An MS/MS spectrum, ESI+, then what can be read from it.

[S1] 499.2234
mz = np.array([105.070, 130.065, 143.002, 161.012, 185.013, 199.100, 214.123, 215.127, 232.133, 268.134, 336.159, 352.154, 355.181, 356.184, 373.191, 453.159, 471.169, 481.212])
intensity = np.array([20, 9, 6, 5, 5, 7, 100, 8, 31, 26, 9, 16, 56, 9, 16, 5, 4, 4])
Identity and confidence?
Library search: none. Formula: undetermined. By mass alone: 130.065 C9H8N+, 105.070 C8H9+. Retention 343 s.

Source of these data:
Species: Alternaria
MS platform: Q Exactive
Sample: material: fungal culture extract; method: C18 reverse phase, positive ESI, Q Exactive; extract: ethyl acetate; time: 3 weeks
Study: Chemical and Genetic Fungal Diversity
